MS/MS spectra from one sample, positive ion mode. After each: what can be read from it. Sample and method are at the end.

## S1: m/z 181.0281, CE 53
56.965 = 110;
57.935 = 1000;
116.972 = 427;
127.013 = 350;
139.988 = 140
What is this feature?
Reads as inorganic or metal-containing ion. Estimated probability 0.80. Observed at 21.3 min.

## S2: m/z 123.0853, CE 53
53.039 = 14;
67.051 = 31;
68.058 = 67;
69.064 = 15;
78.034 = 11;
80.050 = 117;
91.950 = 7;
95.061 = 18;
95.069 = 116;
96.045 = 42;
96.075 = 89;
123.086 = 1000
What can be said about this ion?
Losses from the precursor: HCN to 96.075. Observed at 21.3 min.

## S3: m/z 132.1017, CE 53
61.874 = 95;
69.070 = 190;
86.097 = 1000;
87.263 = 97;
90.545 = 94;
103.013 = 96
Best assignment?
Ion C6H14NO2+, likely [M+H]+ of C6H13NO2; structure open. Likely class: Carboxylic acids and derivatives. Estimated probability 0.77. Observed at 21.3 min.
Structure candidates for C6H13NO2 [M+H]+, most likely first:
- Isoleucine, CCC(C)C(N)C(=O)O (0.41)
- Leucine, CC(C)CC(N)C(=O)O (0.13)
- 2-hydroxy-3-methylpentanamide, CCC(C)C(O)C(N)=O (0.06)
- none of these (0.40)
Peak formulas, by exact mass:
- 86.097 = C5H12N+ (CH2O2 lost)
- 69.070 = C5H9+ (CH5NO2 lost)

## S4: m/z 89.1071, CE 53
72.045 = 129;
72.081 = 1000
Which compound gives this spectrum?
[M+H]+ of C4H12N2: Putrescine, NCCCCN. Likely class: Organonitrogen compounds. Estimated probability 0.91. Observed at 21.3 min.
Structure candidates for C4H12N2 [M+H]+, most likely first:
- Putrescine, NCCCCN (0.91)
- none of these (0.09)
Peak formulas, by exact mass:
- 72.081 = C4H10N+ (NH3 lost)

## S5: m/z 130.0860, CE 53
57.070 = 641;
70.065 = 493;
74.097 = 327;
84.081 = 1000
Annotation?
Ion C6H12NO2+, likely [M+H]+ of C6H11NO2; structure open. Estimated probability 0.71. The spectrum may be mixed. Observed at 21.3 min.
Structure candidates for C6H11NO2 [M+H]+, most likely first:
- Pipecolic acid, O=C(O)C1CCCCN1 (0.34)
- none of these (0.66)
Peak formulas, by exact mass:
- 84.081 = C5H10N+ (CH2O2 lost)
- 74.097 = C4H12N+ (C2O2 lost)
- 70.065 = C4H8N+ (C2H4O2 lost)
- 57.070 = C4H9+ (C2H3NO2 lost)

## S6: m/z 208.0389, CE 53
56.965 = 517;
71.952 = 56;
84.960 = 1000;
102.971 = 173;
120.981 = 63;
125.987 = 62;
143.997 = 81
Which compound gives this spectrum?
Reads as inorganic or metal-containing ion. Estimated probability 0.80. Observed at 21.3 min.

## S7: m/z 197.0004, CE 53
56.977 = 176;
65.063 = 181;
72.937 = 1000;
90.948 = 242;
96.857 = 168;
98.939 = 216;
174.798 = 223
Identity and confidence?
Reads as inorganic or metal-containing ion. Estimated probability 0.65. Observed at 21.3 min.

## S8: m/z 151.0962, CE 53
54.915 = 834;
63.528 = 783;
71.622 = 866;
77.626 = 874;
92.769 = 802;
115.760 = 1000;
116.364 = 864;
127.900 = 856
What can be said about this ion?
Best ion formula, uncertain: C6H15O4+. This scan alone may not settle the call. Much of the strong signal is not assigned to this ion. Observed at 21.3 min.

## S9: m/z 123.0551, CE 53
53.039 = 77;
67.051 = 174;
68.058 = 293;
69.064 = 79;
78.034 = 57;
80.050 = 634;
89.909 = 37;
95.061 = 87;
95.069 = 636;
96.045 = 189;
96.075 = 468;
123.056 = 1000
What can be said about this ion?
The ion is C6H7N2O+. The spectrum may be mixed. Observed at 21.4 min.

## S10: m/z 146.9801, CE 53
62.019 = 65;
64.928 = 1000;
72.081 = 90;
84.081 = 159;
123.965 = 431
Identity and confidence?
Reads as inorganic or metal-containing ion. Estimated probability 0.65. Observed at 21.4 min.

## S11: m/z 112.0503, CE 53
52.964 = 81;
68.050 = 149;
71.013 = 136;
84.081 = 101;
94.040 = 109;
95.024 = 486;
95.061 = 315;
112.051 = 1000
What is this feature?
Tentatively Cytosine, N=c1ccnc(O)[nH]1 or a related isomer (C4H5N3O, [M+H]+). Observed at 21.4 min.

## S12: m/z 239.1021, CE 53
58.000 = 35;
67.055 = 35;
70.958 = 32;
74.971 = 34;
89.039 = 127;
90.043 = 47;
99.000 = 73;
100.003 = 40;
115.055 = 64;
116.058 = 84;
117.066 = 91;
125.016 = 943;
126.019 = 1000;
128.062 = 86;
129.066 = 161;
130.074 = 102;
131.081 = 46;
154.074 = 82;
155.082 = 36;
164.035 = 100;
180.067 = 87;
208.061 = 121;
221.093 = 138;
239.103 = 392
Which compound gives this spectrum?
The ion is C13H17ClNO+. What was isolated is the M+1 isotope of that ion. Observed at 21.4 min.

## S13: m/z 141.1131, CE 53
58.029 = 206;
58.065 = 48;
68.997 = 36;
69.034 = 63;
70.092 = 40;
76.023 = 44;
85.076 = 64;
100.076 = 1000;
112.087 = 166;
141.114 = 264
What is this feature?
The ion is C6H13N4+. Much of the strong signal is not assigned to this ion. Observed at 21.4 min.

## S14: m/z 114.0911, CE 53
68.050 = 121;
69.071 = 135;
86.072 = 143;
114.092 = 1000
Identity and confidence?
Ion C6H12NO+, likely [M+H]+ of C6H11NO; structure open. Estimated probability 0.77. The spectrum may be mixed. Observed at 21.4 min.
Structure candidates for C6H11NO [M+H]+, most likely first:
- Caprolactam, OC1=NCCCCC1 (0.27)
- none of these (0.73)
Peak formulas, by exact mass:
- 114.092 = C6H12NO+ (precursor)
- 69.071 = C5H9+ (CH3NO lost)
- 68.050 = C4H6N+ (C2H6O lost)

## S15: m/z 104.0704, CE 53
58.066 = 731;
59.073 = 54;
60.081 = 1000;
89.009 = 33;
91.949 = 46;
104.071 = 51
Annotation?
Ion C4H10NO2+, likely [M+H]+ of C4H9NO2; structure open. Estimated probability 0.74. The spectrum may be mixed. Observed at 21.5 min.
Peak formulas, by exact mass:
- 104.071 = C4H10NO2+ (precursor)
- 60.081 = C3H10N+ (CO2 lost)
- 58.066 = C3H8N+ (CH2O2 lost)

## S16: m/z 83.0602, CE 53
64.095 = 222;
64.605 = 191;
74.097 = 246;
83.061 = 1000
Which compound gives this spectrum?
The ion is C4H7N2+. This scan alone may not settle the call. Observed at 21.5 min.

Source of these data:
Sample origin: Rattus norvegicus
Mass spectrometer: Thermo Q Exactive Orbitrap
Study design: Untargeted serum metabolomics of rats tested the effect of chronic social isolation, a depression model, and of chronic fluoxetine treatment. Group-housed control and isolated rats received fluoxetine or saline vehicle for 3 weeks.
Run details: dose: 15 mg/kg/day; treatment: fluoxetine; health: control (group housed); material: serum; time: 3 weeks treatment
Study: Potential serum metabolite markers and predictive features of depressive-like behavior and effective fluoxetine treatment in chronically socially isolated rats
